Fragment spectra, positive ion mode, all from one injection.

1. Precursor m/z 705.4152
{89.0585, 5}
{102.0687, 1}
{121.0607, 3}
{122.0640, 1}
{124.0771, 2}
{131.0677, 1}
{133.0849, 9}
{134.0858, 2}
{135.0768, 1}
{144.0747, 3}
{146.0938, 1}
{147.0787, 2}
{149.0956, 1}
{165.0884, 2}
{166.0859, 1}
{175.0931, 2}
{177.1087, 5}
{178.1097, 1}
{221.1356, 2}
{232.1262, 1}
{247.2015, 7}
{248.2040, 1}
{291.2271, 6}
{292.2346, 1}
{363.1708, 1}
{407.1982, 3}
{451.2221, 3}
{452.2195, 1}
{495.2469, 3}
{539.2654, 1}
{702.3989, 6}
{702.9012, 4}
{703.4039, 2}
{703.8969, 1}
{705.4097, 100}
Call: Fragments with one fitting formula: 89.0585 C4H9O2+. Commonly read as 89.0585 (polyethylene glycol unit), though other structures fit. Elutes at 393 s.

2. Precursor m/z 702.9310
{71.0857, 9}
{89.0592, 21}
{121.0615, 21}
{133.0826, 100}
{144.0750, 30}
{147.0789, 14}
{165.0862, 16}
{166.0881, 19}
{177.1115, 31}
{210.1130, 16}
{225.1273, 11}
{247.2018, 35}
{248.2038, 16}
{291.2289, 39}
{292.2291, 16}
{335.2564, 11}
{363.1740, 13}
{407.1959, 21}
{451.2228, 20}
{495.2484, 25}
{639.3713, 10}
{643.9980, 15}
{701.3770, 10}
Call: Fragments with one fitting formula: 89.0592 C4H9O2+, 71.0857 C5H11+. Commonly read as 89.0592 (polyethylene glycol unit), though other structures fit. Elutes at 394 s.

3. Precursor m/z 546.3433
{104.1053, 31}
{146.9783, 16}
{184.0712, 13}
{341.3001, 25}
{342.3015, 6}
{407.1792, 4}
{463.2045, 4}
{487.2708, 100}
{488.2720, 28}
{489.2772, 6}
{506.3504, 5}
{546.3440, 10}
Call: Precursor loses C3H9N to 487.2708. Fragments with one fitting formula: 104.1053 C5H14NO+. Commonly read as 104.1053 (choline), though other structures fit. Elutes at 400 s.

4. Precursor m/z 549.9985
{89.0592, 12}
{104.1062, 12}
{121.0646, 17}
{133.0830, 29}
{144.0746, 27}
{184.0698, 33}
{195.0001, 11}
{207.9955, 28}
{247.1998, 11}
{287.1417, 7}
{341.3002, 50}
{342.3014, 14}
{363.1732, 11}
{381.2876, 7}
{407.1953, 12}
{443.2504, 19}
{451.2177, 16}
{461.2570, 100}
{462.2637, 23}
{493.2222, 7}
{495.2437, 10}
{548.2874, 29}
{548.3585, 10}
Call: Fragments with one fitting formula: 104.1062 C5H14NO+, 89.0592 C4H9O2+. Elutes at 392 s.

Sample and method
Source: Homo sapiens
Instrument: impact
Clinical group: inflammatory bowel disease
Material: intestinal biopsy
